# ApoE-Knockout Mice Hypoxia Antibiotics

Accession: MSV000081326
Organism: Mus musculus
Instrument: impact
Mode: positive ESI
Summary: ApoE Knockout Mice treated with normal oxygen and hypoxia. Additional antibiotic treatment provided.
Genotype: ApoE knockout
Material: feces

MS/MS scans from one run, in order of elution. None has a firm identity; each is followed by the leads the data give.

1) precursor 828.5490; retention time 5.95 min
645.484 100
146.982 93 C2H5NaO4P+
184.073 89
769.479 46
828.548 44 C46H80NNaO8P+ precursor
646.486 36
624.507 25
770.476 22
164.992 18
623.498 18
647.497 16
305.981 13
771.485 13
513.236 10 C27H39NaO6P+
646.425 9
750.590 8
478.336 8
129.069 7 C10H9+
185.077 7
442.239 7
625.500 7
239.231 6
644.596 6 C42H78NO3+
769.375 6
104.096 6
128.018 6
767.572 6
441.243 6
Annotation?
Probably PC 38:6, C46H80NO8P, as [M+Na]+. Confidence 0.76.

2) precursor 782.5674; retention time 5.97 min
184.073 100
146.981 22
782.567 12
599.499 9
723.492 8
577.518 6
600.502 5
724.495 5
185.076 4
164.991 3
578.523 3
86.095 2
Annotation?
The ion is C42H82NNaO8P+.

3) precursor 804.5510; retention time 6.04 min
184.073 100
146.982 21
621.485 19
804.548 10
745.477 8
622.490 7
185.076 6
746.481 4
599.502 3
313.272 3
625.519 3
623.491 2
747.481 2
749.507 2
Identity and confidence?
The ion is C46H79NO8P+.

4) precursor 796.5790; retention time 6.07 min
184.073 100 C5H15NO4P+
146.979 49
796.575 18 C45H83NO8P+ precursor
737.509 17 C42H74O8P+
185.077 12
613.518 9
614.514 9
86.099 8
186.075 8
109.100 8 C8H13+
591.530 7 C38H71O4+
615.485 7 C39H68O3P+
783.577 6
265.249 6
164.991 6
615.529 6 C40H71O4+
738.508 6
164.966 6
730.525 6
622.481 6
792.541 5
600.509 5
612.569 5 C41H74NO2+
794.553 5
735.528 5 C43H76O7P+
235.138 5
492.320 5 C28H47NO4P+
569.244 5
Best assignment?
Best ion formula, uncertain: C45H83NO8P+.

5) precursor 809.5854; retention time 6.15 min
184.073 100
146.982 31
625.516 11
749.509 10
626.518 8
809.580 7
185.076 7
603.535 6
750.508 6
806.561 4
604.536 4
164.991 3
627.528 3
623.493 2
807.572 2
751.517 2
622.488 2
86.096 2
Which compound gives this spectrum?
The ion is C44H84NNaO8P+. Likely class: Glycerophospholipids. What was isolated is the M+1 isotope of that ion. Confidence 0.93.

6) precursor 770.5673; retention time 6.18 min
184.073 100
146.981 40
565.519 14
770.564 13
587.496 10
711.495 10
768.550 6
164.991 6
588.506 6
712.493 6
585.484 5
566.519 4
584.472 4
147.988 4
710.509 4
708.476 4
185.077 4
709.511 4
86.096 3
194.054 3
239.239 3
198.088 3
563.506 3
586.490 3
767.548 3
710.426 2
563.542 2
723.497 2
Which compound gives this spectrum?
The ion is C43H81NO8P+. This scan alone may not settle the call.

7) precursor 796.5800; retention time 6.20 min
184.074 100 C12H10NO+
146.982 70
796.572 31 C45H83NO8P+ precursor
613.514 17 C40H69O4+
737.505 14 C42H74O8P+
615.513 13 C43H67O2+
591.534 12
162.956 10
592.542 9
185.075 9
793.566 9
739.478 8
614.511 8 C39H68NO4+
164.994 7 C4H6O5P+
614.585 7 C41H76NO2+
610.496 7
738.499 7
740.488 7
599.512 7 C36H72O4P+
794.545 7
739.516 7
147.987 6
545.455 6 C35H61O4+
736.558 6 C43H79NO6P+
265.250 6 C18H33O+
577.538 5
600.498 5 C38H66NO4+
782.564 5 C44H81NO8P+
Annotation?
Best ion formula, uncertain: C45H83NO8P+.

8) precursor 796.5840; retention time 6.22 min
184.072 100 C5H15NO4P+
146.981 53
796.581 28 C45H83NO8P+ precursor
613.513 18 C40H69O4+
737.511 16 C42H74O8P+
164.993 15
728.519 9 C40H75NO8P+
104.106 8 C5H14NO+
621.485 8
738.515 8
591.526 8
615.489 8
739.479 7
194.059 7 C13H8NO+
600.499 6
123.120 6
589.511 6
185.069 6
592.545 6 C41H70NO+
625.583 6
166.090 5
186.071 5
612.557 5
723.460 5
151.154 5
610.493 5 C36H69NO4P+
614.528 4 C43H68NO+
198.092 4
Identity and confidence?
Best ion formula, uncertain: C45H83NO8P+.

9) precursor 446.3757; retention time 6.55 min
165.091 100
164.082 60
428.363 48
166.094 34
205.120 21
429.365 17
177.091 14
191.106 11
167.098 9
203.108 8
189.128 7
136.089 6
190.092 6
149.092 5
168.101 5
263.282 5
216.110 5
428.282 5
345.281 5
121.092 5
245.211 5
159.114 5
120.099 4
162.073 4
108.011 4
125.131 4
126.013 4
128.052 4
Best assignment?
Tentative formulas, best first: C25H53NO3P+, score 0.24. Losses from the precursor: H2O to 428.363. By mass alone: 165.091 C10H13O2+.

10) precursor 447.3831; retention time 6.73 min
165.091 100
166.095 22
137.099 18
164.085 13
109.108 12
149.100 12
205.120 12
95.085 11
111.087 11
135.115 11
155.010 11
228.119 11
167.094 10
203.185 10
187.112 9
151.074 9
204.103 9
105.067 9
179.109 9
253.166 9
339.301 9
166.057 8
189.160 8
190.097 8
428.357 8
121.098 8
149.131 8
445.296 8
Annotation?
Ion C29H51O3+, likely [M+H]+ of C29H50O3; structure open.

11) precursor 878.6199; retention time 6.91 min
264.268 100 C18H34N+
536.498 45 C34H66NO3+
518.493 31 C34H64NO2+
506.494 29
265.271 21
282.279 21 C18H36NO+
519.496 19
537.505 18
252.267 16 C17H34N+
184.072 13 C9H12O4+•
507.494 13
133.092 12
283.281 12
247.243 11
109.100 11 C8H13+
283.994 10
272.257 9 C16H34NO2+
520.498 9
173.111 9
280.962 9
538.517 9 C34H68NO3+
81.074 8
85.027 8
213.111 8 C11H17O4+
518.412 8
860.614 8
318.285 8
264.223 7
Annotation?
A weak lead: Hex2Cer 34:1;O3, C46H87NO14, [M+H]+. Confidence 0.84.

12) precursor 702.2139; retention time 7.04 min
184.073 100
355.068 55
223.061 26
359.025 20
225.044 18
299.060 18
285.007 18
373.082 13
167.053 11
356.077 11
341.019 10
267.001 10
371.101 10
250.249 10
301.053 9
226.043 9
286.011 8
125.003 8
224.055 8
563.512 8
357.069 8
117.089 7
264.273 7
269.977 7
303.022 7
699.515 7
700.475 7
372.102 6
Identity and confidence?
Likely siloxane background ion. This scan alone may not settle the call. Confidence 0.92.

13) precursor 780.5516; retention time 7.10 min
184.073 100
146.981 72 C2H5NaO4P+
597.486 33 C39H65O4+
780.548 23 C42H80NNaO8P+ precursor
721.473 18 C39H71NaO8P+
598.489 15
599.497 13
723.490 12 C39H73NaO8P+
575.505 9
577.514 8
600.502 8
722.480 7
185.078 6
86.096 6 C5H12N+
164.992 5
117.095 4
576.509 4
95.085 4 C7H11+
135.115 4 C10H15+
98.983 3
125.000 3
724.500 3
239.238 3
441.247 3
575.427 3
578.528 3
465.235 3
83.086 3
Identity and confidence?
The ion is C42H80NNaO8P+. Likely class: Glycerophospholipids. Confidence 0.98.

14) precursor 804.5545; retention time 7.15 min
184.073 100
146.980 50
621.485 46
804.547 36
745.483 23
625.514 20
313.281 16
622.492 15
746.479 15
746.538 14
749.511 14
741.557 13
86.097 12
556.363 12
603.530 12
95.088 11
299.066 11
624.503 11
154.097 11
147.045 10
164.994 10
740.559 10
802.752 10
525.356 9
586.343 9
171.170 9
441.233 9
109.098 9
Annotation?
Best ion formula, uncertain: C46H79NO8P+.

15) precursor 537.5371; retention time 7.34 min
282.279 100 C18H36NO+
264.268 92 C18H34N+
283.284 32
252.267 28 C17H34N+
299.304 23 C18H39N2O+
281.293 13 C18H37N2+
265.269 9
236.237 9 C16H30N+
148.124 7
300.309 7
170.082 7
236.196 7
237.238 7
282.202 6
254.254 6
284.285 6
123.101 6
518.537 6
228.128 5
494.289 5
126.059 5
301.312 5
246.241 5 C14H32NO2+
248.236 5 C17H30N+
388.266 5
292.308 4
310.306 3
What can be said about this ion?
Best ion formula, uncertain: C34H69N2O2+. Confidence 0.63.
Possible structures for C34H68N2O2 [M+H]+ (probability): N-[2-(hexadecanoylamino)ethyl]hexadecanamide, CCCCCCCCCCCCCCCC(=O)NCCNC(=O)CCCCCCCCCCCCCCC (0.33); N-(2-aminoethyl)-N-hexadecanoylhexadecanamide, CCCCCCCCCCCCCCCC(=O)N(CCN)C(=O)CCCCCCCCCCCCCCC (0.04); none of these (0.63)

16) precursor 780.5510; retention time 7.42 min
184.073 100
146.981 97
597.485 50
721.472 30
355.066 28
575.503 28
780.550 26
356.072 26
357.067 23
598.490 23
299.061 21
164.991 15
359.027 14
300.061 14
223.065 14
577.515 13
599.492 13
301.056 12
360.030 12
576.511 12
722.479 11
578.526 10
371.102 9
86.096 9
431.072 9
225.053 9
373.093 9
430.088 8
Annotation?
Probably PC 36:5, C44H78NO8P, as [M+H]+.

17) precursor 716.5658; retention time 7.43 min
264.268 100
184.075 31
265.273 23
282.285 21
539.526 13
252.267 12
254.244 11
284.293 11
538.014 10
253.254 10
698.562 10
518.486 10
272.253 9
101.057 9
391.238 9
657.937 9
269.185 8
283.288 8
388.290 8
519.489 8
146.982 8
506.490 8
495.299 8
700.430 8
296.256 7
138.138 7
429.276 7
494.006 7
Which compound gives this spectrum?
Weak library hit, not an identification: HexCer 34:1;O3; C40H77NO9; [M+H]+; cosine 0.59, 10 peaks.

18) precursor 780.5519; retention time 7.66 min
184.073 100
146.982 80 C4H4O4P+
721.474 27 C41H70O8P+
597.484 27
780.551 20 C44H79NO8P+ precursor
86.094 18
722.495 14
576.497 13 C36H66NO4+
598.485 12
723.488 12
575.502 12
351.217 10 C23H29NO2+•
233.173 9 C12H25O4+
164.995 8
239.240 8
577.520 7
313.199 7 C17H29O5+
217.127 7
497.335 6 C28H50O5P+
722.553 6
600.502 6
97.101 6 C7H13+
157.123 6
599.502 6 C39H67O4+
115.117 6
576.872 6
175.108 6
574.378 6
Which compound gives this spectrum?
Best ion formula, uncertain: C44H79NO8P+. Likely class: Glycerophospholipids. Confidence 0.58.

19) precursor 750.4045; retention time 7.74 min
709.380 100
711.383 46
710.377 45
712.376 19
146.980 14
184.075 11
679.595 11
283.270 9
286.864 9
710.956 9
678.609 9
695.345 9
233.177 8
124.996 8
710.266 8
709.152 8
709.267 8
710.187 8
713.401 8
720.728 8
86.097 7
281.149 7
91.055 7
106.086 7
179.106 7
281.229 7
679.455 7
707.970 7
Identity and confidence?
By mass alone: 106.086 C4H12NO2+, 86.097 C5H12N+.

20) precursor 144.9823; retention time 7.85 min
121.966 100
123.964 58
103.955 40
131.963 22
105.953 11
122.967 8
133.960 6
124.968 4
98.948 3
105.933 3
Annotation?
Likely inorganic or metal-containing ion. Confidence 0.80.
